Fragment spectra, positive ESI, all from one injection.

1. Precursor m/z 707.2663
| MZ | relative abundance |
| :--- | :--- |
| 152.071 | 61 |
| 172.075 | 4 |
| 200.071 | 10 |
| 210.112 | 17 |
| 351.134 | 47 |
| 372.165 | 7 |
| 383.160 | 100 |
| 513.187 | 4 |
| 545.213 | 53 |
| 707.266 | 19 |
Best ion formula, uncertain: C33H43N2O15+. Another ion of the same compound would help confirm this. (p = 0.74). Retention 4.5 min.
Peaks: 152.071 C8H10NO2+ | 172.075 C11H10NO+ | 200.071 C12H10NO2+ | 210.112 C11H16NO3+ | 351.134 C20H19N2O4+ | 372.165 C17H26NO8+ | 383.160 C21H23N2O5+ | 513.187 C26H29N2O9+ | 545.213 C27H33N2O10+ | 707.266 precursor

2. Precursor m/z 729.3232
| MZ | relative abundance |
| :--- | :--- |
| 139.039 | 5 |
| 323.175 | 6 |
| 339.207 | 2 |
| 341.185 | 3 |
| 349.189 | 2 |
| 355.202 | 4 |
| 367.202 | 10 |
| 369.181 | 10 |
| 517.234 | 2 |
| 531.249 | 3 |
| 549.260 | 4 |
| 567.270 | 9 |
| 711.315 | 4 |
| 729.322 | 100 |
C37H49N2O13+; most likely C37H48N2O13 as [M+H]+. No structure assigned. (p = 0.71). Retention 4.5 min.
Peaks: 139.039 C7H7O3+ | 323.175 C20H23N2O2+ | 339.207 C21H27N2O2+ | 341.185 C20H25N2O3+ | 349.189 C19H27NO5+• | 355.202 C21H27N2O3+ | 367.202 C22H27N2O3+ | 369.181 C21H25N2O4+ | 517.234 C30H33N2O6+ | 531.249 C31H35N2O6+ | 549.260 C31H37N2O7+ | 567.270 C31H39N2O8+ | 729.322 precursor

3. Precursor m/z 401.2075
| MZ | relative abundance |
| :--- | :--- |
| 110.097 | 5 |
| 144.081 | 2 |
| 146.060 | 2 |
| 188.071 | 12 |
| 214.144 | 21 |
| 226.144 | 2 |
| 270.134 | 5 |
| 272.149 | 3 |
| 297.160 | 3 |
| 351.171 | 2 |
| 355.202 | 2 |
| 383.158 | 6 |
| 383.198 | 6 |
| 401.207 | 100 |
Tentatively CCC1CN2C(C(=O)O)Cc3c([nH]c4ccccc34)C2CC1C(CO)C(=O)OC (C22H28N2O5, [M+H]+). (p = 0.54). Retention 4.5 min.
Candidates for C22H28N2O5 [M+H]+, with the chance of each: CCC1CN2C(C(=O)O)Cc3c([nH]c4ccccc34)C2CC1C(CO)C(=O)OC 0.54 | other 0.46
Peaks: 110.097 C7H12N+ | 144.081 C10H10N+ | 146.060 C9H8NO+ | 188.071 C11H10NO2+ | 214.144 C11H20NO3+ | 226.144 C12H20NO3+ | 270.134 C13H20NO5+ | 272.149 C13H22NO5+ | 297.160 C18H21N2O2+ | 351.171 C21H23N2O3+ (loss of CH6O2) | 355.202 C21H27N2O3+ (loss of CH2O2) | 401.207 precursor

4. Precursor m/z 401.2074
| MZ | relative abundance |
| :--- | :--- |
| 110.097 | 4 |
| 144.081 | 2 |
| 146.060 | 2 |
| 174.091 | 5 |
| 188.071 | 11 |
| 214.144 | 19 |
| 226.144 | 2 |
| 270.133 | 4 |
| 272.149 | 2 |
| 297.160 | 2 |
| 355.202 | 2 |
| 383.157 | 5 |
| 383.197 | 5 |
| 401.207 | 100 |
Tentatively CCC1CN2C(C(=O)O)Cc3c([nH]c4ccccc34)C2CC1C(CO)C(=O)OC (C22H28N2O5, [M+H]+). Likely class: Corynanthean-type alkaloids. (p = 0.54). Retention 4.5 min.
Candidates for C22H28N2O5 [M+H]+, with the chance of each: CCC1CN2C(C(=O)O)Cc3c([nH]c4ccccc34)C2CC1C(CO)C(=O)OC 0.54 | other 0.46
Peaks: 110.097 C7H12N+ | 144.081 C10H10N+ | 146.060 C9H8NO+ | 174.091 C11H12NO+ | 188.071 C11H10NO2+ | 214.144 C11H20NO3+ | 226.144 C12H20NO3+ | 270.133 C13H20NO5+ | 272.149 C13H22NO5+ | 297.160 C18H21N2O2+ | 355.202 C21H27N2O3+ (loss of CH2O2) | 383.197 C22H27N2O4+ (loss of H2O) | 401.207 precursor

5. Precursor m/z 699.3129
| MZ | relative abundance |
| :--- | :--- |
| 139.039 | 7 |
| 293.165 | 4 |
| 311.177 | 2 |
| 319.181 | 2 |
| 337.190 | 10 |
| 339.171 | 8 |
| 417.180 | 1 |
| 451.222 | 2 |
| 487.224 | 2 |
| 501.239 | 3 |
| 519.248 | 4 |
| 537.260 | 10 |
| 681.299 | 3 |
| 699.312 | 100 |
Mass differences fit C6H10O5 to 537.260. Low-mass fragments fit 139.039 C7H7O3+. No confident formula. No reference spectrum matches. Retention 4.4 min.

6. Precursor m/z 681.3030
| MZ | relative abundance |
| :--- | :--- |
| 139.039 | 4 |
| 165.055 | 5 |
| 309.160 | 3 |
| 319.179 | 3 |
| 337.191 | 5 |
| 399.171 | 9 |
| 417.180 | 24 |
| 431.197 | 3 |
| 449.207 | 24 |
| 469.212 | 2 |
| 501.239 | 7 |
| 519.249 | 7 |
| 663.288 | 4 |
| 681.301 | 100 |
Mass differences fit C6H12O6 to 501.239. Low-mass fragments fit 139.039 C7H7O3+. No confident formula. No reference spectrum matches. Retention 4.5 min.

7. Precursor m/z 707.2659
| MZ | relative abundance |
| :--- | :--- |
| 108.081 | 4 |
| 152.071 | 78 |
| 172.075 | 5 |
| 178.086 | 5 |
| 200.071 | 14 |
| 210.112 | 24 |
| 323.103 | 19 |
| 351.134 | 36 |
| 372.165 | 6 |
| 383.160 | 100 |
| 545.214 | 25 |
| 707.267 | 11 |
Best ion formula, uncertain: C33H43N2O15+. Another ion of the same compound would help confirm this. (p = 0.75). Retention 4.5 min.
Peaks: 108.081 C7H10N+ | 152.071 C8H10NO2+ | 172.075 C11H10NO+ | 178.086 C10H12NO2+ | 200.071 C12H10NO2+ | 210.112 C11H16NO3+ | 323.103 C18H15N2O4+ | 351.134 C20H19N2O4+ | 372.165 C17H26NO8+ | 383.160 C21H23N2O5+ | 545.214 C27H33N2O10+ | 707.267 precursor

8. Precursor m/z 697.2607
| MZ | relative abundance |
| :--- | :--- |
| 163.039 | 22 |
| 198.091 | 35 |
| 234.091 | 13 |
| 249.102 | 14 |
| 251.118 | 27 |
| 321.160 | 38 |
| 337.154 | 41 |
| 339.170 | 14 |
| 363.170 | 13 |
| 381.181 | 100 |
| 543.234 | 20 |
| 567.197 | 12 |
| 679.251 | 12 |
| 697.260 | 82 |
Best ion formula, uncertain: C35H41N2O13+. (p = 0.63). Retention 4.5 min.
Peaks: 163.039 C9H7O3+ | 198.091 C13H12NO+ | 234.091 C16H12NO+ | 249.102 C16H13N2O+ | 251.118 C16H15N2O+ | 321.160 C20H21N2O2+ | 337.154 C20H21N2O3+ | 339.170 C20H23N2O3+ | 363.170 C22H23N2O3+ | 381.181 C22H25N2O4+ | 543.234 C28H35N2O9+ | 567.197 C29H31N2O10+ | 679.251 C35H39N2O12+ (loss of H2O) | 697.260 precursor

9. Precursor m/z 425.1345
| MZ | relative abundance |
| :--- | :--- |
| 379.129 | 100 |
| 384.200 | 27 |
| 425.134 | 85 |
C22H21N2O7+; most likely C22H20N2O7 as [M+H]+. No structure assigned. (p = 0.70). Retention 4.8 min.
Candidates for C22H20N2O7 [M+H]+, with the chance of each: Adifoline, COC(=O)C1=COC(O)C2C1Cc1nc(C(=O)O)cc3c4cc(O)ccc4n(c13)C2C 0.12 | other 0.88
Peaks: 379.129 C21H19N2O5+ (loss of CH2O2) | 425.134 precursor

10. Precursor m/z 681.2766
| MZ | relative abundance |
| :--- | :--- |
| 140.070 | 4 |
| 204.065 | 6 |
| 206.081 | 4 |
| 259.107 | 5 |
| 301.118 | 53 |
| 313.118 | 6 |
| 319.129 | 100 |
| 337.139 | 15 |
Formula candidates: C34H41N4O11+ 0.40. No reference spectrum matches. Retention 4.2 min.

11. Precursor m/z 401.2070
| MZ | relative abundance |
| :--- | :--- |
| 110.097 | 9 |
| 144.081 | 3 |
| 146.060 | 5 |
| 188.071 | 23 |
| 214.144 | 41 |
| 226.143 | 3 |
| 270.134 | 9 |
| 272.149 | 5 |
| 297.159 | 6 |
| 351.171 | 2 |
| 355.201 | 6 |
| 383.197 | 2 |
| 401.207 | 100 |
Tentatively CCC1CN2C(C(=O)O)Cc3c([nH]c4ccccc34)C2CC1C(CO)C(=O)OC (C22H28N2O5, [M+H]+). Likely class: Corynanthean-type alkaloids. (p = 0.54). Retention 4.5 min.
Candidates for C22H28N2O5 [M+H]+, with the chance of each: CCC1CN2C(C(=O)O)Cc3c([nH]c4ccccc34)C2CC1C(CO)C(=O)OC 0.54 | other 0.46
Peaks: 110.097 C7H12N+ | 144.081 C10H10N+ | 146.060 C9H8NO+ | 188.071 C11H10NO2+ | 214.144 C11H20NO3+ | 226.143 C12H20NO3+ | 270.134 C13H20NO5+ | 272.149 C13H22NO5+ | 297.159 C18H21N2O2+ | 351.171 C21H23N2O3+ (loss of CH6O2) | 355.201 C21H27N2O3+ (loss of CH2O2) | 383.197 C22H27N2O4+ (loss of H2O) | 401.207 precursor

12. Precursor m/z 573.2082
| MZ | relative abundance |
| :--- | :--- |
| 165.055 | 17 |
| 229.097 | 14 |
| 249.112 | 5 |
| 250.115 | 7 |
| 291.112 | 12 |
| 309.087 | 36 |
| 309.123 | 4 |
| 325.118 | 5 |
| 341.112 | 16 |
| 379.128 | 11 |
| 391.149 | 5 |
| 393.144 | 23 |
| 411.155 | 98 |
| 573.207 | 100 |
[M+H]+ of C28H32N2O11; a weak lead is C=CC1C(OC2OC(CO)C(O)C(O)C2O)OC=C(C(=O)OC)C1CC1=NC(C(=O)O)Cc2c1[nH]c1ccccc21 or something close to it. (p = 0.52). Retention 4.4 min.
Candidates for C28H32N2O11 [M+H]+, with the chance of each: C=CC1C(OC2OC(CO)C(O)C(O)C2O)OC=C(C(=O)OC)C1CC1=NC(C(=O)O)Cc2c1[nH]c1ccccc21 0.52 | other 0.48
Peaks: 165.055 C9H9O3+ | 229.097 C13H13N2O2+ | 249.112 C14H17O4+ | 291.112 C18H15N2O2+ | 309.087 C17H13N2O4+ | 309.123 C18H17N2O3+ | 325.118 C18H17N2O4+ | 379.128 C18H21NO8+• | 391.149 C19H23N2O7+ | 393.144 C22H21N2O5+ | 411.155 C22H23N2O6+ | 573.207 precursor

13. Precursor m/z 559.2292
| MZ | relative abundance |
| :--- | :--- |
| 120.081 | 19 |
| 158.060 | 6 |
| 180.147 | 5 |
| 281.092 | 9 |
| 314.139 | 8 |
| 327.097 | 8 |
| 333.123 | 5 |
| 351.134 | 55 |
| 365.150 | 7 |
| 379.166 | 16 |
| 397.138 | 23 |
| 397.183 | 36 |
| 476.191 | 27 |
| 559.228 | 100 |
C28H35N2O10+; most likely C28H34N2O10 as [M+H]+. No structure assigned. This scan alone may not settle the call. (p = 0.88). Retention 4.7 min.
Peaks: 120.081 C8H10N+ | 158.060 C10H8NO+ | 281.092 C16H13N2O3+ | 314.139 C18H20NO4+ | 327.097 C17H15N2O5+ | 333.123 C20H17N2O3+ | 351.134 C20H19N2O4+ | 365.150 C21H21N2O4+ | 379.166 C22H23N2O4+ | 476.191 C24H30NO9+ (loss of C4H5NO) | 559.228 precursor

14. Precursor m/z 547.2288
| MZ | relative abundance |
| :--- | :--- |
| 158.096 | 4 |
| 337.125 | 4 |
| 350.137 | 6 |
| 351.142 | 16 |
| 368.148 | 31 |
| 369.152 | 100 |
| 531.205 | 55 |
Ion formula C27H35N2O10+; adduct and structure open. This scan alone may not settle the call. Retention 4.1 min.

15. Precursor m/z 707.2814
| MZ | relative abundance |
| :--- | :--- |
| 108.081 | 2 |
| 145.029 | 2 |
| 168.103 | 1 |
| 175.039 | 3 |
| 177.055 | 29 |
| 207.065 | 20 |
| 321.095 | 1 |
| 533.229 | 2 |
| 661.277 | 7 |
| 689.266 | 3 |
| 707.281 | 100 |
Mass differences fit CH2O2 to 661.277. Formula candidates: C37H43N2O12+ 0.64. The first would be C37H42N2O12 as [M+H]+. Under C37H43N2O12+: fragment formulas: 661.277 C36H41N2O10+, 533.229 C30H33N2O7+, 207.065 C11H11O4+, 177.055 C10H9O3+, 175.039 C10H7O3+, 168.103 C9H14NO2+, 145.029 C9H5O2+, 108.081 C7H10N+. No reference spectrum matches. Retention 4.8 min.

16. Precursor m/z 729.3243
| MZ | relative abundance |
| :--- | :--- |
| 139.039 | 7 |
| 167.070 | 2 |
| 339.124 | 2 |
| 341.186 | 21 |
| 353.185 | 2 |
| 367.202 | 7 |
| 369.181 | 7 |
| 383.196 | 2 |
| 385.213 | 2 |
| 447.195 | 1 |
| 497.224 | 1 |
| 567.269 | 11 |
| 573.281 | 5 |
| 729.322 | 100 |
Best ion formula, uncertain: C37H49N2O13+. (p = 0.73). Retention 4.4 min.
Peaks: 139.039 C7H7O3+ | 167.070 C9H11O3+ | 341.186 C20H25N2O3+ | 367.202 C22H27N2O3+ | 369.181 C21H25N2O4+ | 383.196 C22H27N2O4+ | 385.213 C22H29N2O4+ | 497.224 C21H37O13+ | 567.269 C31H39N2O8+ | 573.281 C30H41N2O9+ | 729.322 precursor

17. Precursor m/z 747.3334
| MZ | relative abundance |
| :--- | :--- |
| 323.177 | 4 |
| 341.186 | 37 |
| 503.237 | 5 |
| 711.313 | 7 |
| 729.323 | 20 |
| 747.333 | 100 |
Mass differences fit H2O to 729.323, 2 H2O to 711.313. No confident formula. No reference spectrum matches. Retention 4.1 min.

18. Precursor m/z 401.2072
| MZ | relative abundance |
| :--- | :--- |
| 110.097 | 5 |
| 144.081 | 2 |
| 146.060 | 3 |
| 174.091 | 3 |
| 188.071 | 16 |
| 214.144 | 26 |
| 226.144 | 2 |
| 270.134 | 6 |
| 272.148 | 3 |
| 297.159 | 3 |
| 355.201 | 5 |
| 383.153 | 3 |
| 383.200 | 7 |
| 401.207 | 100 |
Tentatively CCC1CN2C(C(=O)O)Cc3c([nH]c4ccccc34)C2CC1C(CO)C(=O)OC (C22H28N2O5, [M+H]+). Likely class: Corynanthean-type alkaloids. (p = 0.54). Retention 4.5 min.
Candidates for C22H28N2O5 [M+H]+, with the chance of each: CCC1CN2C(C(=O)O)Cc3c([nH]c4ccccc34)C2CC1C(CO)C(=O)OC 0.54 | other 0.46
Peaks: 110.097 C7H12N+ | 144.081 C10H10N+ | 146.060 C9H8NO+ | 174.091 C11H12NO+ | 188.071 C11H10NO2+ | 214.144 C11H20NO3+ | 226.144 C12H20NO3+ | 270.134 C13H20NO5+ | 297.159 C18H21N2O2+ | 355.201 C21H27N2O3+ (loss of CH2O2) | 401.207 precursor

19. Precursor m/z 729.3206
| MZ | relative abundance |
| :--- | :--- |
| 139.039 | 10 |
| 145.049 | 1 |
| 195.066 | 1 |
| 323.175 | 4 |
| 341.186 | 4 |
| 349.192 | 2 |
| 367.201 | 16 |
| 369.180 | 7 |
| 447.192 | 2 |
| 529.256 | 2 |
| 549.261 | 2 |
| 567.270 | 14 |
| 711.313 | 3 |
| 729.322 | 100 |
C37H49N2O13+; most likely C37H48N2O13 as [M+H]+. No structure assigned. (p = 0.73). Retention 4.6 min.
Peaks: 139.039 C7H7O3+ | 145.049 C6H9O4+ | 195.066 C10H11O4+ | 323.175 C20H23N2O2+ | 341.186 C20H25N2O3+ | 349.192 C22H25N2O2+ | 367.201 C22H27N2O3+ | 369.180 C21H25N2O4+ | 447.192 C26H27N2O5+ | 529.256 C28H37N2O8+ | 549.261 C31H37N2O7+ | 567.270 C31H39N2O8+ | 711.313 C37H47N2O12+ (loss of H2O) | 729.322 precursor

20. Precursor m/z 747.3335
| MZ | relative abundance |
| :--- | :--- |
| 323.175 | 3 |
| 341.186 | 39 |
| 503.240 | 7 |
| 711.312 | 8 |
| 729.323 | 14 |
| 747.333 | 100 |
Mass differences fit H2O to 729.323, 2 H2O to 711.312. No confident formula. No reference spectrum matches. Retention 4.1 min.

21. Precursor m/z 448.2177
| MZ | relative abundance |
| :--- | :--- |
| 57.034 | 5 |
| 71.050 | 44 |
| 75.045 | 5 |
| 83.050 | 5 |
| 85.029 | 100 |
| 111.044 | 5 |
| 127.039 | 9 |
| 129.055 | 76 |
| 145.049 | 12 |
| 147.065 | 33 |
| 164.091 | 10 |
[M+NH4]+ of C20H30O10; a weak lead is CC1OC(OC2C(O)C(CO)OC(OCCc3ccccc3)C2O)C(O)C(O)C1O or something close to it. (p = 0.52). Retention 4.3 min.
Candidates for C20H30O10 [M+NH4]+, with the chance of each: 2-Phenylethyl D-rutinoside, CC1OC(OCC2OC(OCCc3ccccc3)C(O)C(O)C2O)C(O)C(O)C1O 0.30 | CC1OC(OC2C(O)C(CO)OC(OCCc3ccccc3)C2O)C(O)C(O)C1O 0.05 | CC1OC(OC2C(OCCc3ccccc3)OC(CO)C(O)C2O)C(O)C(O)C1O 0.04 | other 0.61
Peaks: 57.034 C3H5O+ | 71.050 C4H7O+ | 75.045 C3H7O2+ | 83.050 C5H7O+ | 85.029 C4H5O2+ | 111.044 C6H7O2+ | 127.039 C6H7O3+ | 129.055 C6H9O3+ | 145.049 C6H9O4+ | 147.065 C6H11O4+ | 164.091 C6H14NO4+

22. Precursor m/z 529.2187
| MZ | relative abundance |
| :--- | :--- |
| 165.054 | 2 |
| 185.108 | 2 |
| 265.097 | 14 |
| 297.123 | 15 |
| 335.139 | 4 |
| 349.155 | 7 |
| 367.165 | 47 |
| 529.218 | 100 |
[M+H]+ of C27H32N2O9; a weak lead is 3,4-dehydro-strictosidine, C=CC1C(OC2OC(CO)C(O)C(O)C2O)OC=C(C(=O)OC)C1CC1=NCCc2c1[nH]c1ccccc21 or something close to it. (p = 0.52). Retention 4.6 min.
Candidates for C27H32N2O9 [M+H]+, with the chance of each: 3,4-dehydro-strictosidine, C=CC1C(OC2OC(CO)C(O)C(O)C2O)OC=C(C(=O)OC)C1CC1=NCCc2c1[nH]c1ccccc21 0.40 | C=CC1C(O)OC=C(C(=O)OC)C1CC1=NCCc2c1n(C1OC(CO)C(O)C(O)C1O)c1ccccc21 (in silico) 0.03 | other 0.57
Peaks: 165.054 C9H9O3+ | 185.108 C12H13N2+ | 265.097 C16H13N2O2+ | 297.123 C17H17N2O3+ | 335.139 C20H19N2O3+ | 349.155 C21H21N2O3+ | 367.165 C21H23N2O4+ | 529.218 precursor

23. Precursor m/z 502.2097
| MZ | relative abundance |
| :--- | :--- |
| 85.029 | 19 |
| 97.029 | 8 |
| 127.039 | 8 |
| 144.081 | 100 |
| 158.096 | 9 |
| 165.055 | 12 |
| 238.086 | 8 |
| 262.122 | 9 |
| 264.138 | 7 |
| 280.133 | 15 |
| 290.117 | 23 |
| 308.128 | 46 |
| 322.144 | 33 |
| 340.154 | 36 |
Low-mass fragments fit 158.096 C11H12N+, 144.081 C10H10N+, 127.039 C6H7O3+, 97.029 C5H5O2+, 85.029 C4H5O2+. No confident formula. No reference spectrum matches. Retention 4.6 min.

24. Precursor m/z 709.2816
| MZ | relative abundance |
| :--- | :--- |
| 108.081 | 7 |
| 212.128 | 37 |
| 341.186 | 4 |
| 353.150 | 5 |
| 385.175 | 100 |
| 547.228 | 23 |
C33H45N2O15+; most likely C33H44N2O15 as [M+H]+. No structure assigned. (p = 0.77). Retention 4.1 min.
Peaks: 108.081 C7H10N+ | 212.128 C11H18NO3+ | 341.186 C20H25N2O3+ | 353.150 C20H21N2O4+ | 385.175 C21H25N2O5+ | 547.228 C27H35N2O10+

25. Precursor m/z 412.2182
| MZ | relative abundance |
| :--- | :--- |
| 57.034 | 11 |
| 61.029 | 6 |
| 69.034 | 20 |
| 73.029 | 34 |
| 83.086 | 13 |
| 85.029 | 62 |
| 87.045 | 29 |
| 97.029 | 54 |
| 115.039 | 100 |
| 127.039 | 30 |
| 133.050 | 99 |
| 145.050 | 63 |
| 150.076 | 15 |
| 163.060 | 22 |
[M+NH4]+ of C17H30O10; a weak lead is CC(C)=CCCOC1OC(COC2OCC(O)(CO)C2O)C(O)C(O)C1O or something close to it. Likely class: Fatty Acyls. (p = 0.52). Retention 4.3 min.
Peaks: 57.034 C3H5O+ | 61.029 C2H5O2+ | 69.034 C4H5O+ | 73.029 C3H5O2+ | 83.086 C6H11+ | 85.029 C4H5O2+ | 87.045 C4H7O2+ | 97.029 C5H5O2+ | 115.039 C5H7O3+ | 127.039 C6H7O3+ | 133.050 C5H9O4+ | 145.050 C6H9O4+ | 150.076 C5H12NO4+ | 163.060 C6H11O5+

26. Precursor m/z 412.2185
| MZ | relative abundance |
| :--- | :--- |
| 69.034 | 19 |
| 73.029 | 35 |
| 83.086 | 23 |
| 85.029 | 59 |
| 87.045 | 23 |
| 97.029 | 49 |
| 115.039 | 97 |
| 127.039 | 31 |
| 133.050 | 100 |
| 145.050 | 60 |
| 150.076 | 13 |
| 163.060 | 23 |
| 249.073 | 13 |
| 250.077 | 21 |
[M+NH4]+ of C17H30O10; a weak lead is CC(C)=CCCOC1OC(COC2OCC(O)(CO)C2O)C(O)C(O)C1O or something close to it. Likely class: Fatty Acyls. (p = 0.52). Retention 4.3 min.
Peaks: 69.034 C4H5O+ | 73.029 C3H5O2+ | 83.086 C6H11+ | 85.029 C4H5O2+ | 87.045 C4H7O2+ | 97.029 C5H5O2+ | 115.039 C5H7O3+ | 127.039 C6H7O3+ | 133.050 C5H9O4+ | 145.050 C6H9O4+ | 150.076 C5H12NO4+ | 163.060 C6H11O5+

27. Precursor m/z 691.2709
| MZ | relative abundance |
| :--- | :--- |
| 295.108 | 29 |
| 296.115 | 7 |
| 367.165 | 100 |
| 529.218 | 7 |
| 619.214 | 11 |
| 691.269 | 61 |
Best ion formula, uncertain: C33H43N2O14+. Another ion of the same compound would help confirm this. (p = 0.75). Retention 4.1 min.
Peaks: 295.108 C17H15N2O3+ | 367.165 C21H23N2O4+ | 529.218 C27H33N2O9+ | 619.214 C29H35N2O13+ (loss of C4H8O) | 691.269 precursor

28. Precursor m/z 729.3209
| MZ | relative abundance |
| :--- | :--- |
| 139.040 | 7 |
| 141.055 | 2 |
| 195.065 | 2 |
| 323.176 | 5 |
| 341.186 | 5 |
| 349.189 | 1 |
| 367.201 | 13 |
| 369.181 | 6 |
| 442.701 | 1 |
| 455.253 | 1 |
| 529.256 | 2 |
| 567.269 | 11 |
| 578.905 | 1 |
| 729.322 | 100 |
C37H49N2O13+; most likely C37H48N2O13 as [M+H]+. No structure assigned. (p = 0.71). Retention 4.7 min.
Peaks: 139.040 C7H7O3+ | 141.055 C7H9O3+ | 195.065 C10H11O4+ | 323.176 C20H23N2O2+ | 341.186 C20H25N2O3+ | 349.189 C19H27NO5+• | 367.201 C22H27N2O3+ | 369.181 C21H25N2O4+ | 529.256 C28H37N2O8+ | 567.269 C31H39N2O8+ | 729.322 precursor

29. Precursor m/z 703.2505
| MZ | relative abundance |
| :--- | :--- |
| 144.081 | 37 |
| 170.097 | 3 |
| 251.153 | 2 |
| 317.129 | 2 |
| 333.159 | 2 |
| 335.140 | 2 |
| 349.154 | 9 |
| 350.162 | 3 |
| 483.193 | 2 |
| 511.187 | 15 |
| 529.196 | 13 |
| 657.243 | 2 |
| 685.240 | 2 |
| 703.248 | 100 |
Low-mass fragments fit 170.097 C12H12N+, 144.081 C10H10N+. Formula candidates: C37H39N2O12+ 0.48. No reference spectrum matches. Retention 4.8 min.

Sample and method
Organism: Phyla scaberrima
MS platform: Orbitrap Fusion
Setting: botanical garden, adult live plants
Material: leaf
Dataset: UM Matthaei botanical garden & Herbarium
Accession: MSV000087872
